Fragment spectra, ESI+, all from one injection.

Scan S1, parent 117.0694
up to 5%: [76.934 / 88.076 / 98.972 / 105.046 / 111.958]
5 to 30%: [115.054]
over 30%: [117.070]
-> The ion is C9H9+. This scan alone may not settle the call. RT = 2.3 min

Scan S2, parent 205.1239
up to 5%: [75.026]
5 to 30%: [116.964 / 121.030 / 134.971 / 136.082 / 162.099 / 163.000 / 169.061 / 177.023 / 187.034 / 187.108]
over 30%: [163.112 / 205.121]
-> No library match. Formula: undetermined. Mass differences fit C2H2O to 163.112. RT = 2.5 min

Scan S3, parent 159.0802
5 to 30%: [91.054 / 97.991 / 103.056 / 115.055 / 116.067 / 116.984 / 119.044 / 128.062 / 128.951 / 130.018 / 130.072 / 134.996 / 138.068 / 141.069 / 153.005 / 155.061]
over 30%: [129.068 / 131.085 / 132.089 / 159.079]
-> C11H11O+; most likely C11H10O as [M+H]+. No structure assigned. This scan alone may not settle the call. RT = 2.2 min.
Chance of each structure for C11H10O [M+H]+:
  2-naphthalenemethanol, OCc1ccc2ccccc2c1 (0.18)
  not listed (0.82)

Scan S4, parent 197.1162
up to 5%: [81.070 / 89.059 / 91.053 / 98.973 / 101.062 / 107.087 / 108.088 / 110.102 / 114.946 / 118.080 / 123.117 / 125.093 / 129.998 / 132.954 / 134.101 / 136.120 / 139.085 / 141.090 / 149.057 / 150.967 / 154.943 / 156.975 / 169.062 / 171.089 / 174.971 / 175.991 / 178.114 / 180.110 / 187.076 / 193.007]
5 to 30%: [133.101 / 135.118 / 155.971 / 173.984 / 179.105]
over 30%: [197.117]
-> The ion is C11H17O3+. This scan alone may not settle the call. RT = 2.3 min

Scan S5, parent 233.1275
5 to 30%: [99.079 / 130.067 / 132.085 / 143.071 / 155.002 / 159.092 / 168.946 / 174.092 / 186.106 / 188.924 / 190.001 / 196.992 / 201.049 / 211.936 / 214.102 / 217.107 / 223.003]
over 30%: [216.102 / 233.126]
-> Best ion formula, uncertain: C13H17N2O2+. This spectrum alone may not be enough to confirm it. RT = 2.2 min

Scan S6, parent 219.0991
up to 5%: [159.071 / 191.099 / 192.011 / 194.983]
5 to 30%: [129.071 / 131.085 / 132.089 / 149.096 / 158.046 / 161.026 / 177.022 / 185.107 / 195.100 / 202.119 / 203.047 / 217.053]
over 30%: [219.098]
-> The ion is C11H16NaO3+. Another ion of the same compound would help confirm this. RT = 2.3 min

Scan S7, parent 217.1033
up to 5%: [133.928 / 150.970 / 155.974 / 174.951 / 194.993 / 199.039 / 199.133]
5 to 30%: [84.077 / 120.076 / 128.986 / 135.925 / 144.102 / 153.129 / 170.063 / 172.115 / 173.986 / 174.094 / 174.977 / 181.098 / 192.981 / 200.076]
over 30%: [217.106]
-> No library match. Formula: undetermined. Mass differences fit NH3 to 200.076. RT = 2.0 min

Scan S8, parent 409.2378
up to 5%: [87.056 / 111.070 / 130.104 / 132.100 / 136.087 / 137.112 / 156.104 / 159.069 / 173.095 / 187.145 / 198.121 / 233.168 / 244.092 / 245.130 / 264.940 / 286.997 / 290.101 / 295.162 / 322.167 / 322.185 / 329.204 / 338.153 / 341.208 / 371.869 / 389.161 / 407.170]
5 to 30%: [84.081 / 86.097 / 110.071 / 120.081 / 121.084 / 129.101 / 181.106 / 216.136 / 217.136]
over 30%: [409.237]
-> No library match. Formula: undetermined. Fragments with one fitting formula: 110.071 C5H8N3+, 86.097 C5H12N+. RT = 2.1 min

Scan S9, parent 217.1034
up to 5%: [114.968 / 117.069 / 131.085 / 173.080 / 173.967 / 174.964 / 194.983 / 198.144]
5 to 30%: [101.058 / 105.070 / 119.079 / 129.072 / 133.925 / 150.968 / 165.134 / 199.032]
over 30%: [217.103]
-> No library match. Formula: undetermined. Fragments with one fitting formula: 173.080 C8H13O4+, 131.085 C10H11+, 117.069 C9H9+. RT = 2.5 min

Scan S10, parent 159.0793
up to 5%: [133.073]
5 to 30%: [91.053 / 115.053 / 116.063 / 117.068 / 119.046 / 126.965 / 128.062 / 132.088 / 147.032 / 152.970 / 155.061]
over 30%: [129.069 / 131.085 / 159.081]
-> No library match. Formula: undetermined. Mass differences fit CO to 131.085, CH2O to 129.069, C2H2O to 117.068. Fragments with one fitting formula: 131.085 C10H11+, 129.069 C10H9+, 115.053 C9H7+. RT = 2.2 min

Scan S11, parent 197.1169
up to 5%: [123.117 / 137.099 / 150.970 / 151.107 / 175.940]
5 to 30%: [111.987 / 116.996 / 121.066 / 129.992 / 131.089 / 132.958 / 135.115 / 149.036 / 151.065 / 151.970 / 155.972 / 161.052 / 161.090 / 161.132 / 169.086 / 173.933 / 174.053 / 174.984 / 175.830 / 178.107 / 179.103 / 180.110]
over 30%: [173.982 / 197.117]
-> Fragments: 169.086 C9H13O3+, 135.115 C10H15+, 123.117 C9H15+. C11H17O3+; most likely C11H16O3 as [M+H]+. No structure assigned. RT = 2.2 min

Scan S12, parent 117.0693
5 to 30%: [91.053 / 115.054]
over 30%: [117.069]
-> The ion is C9H9+. RT = 2.3 min

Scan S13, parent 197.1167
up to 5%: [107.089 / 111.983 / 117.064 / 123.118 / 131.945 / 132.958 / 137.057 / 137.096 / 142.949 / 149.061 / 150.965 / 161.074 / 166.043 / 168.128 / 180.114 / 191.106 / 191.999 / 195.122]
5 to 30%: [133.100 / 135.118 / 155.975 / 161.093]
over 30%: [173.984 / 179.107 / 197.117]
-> The ion is C11H17O3+. This scan alone may not settle the call. RT = 2.3 min

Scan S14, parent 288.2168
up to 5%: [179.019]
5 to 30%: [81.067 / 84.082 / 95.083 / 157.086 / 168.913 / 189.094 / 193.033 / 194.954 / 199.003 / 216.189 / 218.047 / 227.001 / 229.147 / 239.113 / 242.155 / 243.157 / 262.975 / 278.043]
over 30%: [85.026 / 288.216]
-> The ion is C15H30NO4+. This scan alone may not settle the call. RT = 2.5 min

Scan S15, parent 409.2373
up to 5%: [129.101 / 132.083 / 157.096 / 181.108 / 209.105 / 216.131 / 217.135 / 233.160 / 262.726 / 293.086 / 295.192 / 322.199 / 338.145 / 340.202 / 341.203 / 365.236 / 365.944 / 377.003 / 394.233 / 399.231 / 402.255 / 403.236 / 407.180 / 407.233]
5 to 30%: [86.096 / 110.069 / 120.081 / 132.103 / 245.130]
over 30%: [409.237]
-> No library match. Formula: undetermined. Fragments with one fitting formula: 120.081 C8H10N+, 86.096 C5H12N+. RT = 2.1 min

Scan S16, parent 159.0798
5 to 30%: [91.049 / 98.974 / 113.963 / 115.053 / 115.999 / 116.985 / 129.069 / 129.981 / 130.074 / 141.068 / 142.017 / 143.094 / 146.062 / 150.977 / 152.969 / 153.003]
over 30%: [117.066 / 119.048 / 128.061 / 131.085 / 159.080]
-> The ion is C11H11O+. This scan alone may not settle the call. RT = 2.2 min

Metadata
Organism or sample type: Mus musculus
MS platform: Bruker impact HD (Q-TOF)
Study design: Maternal and fetal metabolites of pregnant mice at embryonic day 16.5 were profiled by LC-MS.
Time: embryonic day 16.5
Study: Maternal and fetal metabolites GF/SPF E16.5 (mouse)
Keywords: Fetomaternal, Germ-Free, Pregnancy, Microbiome
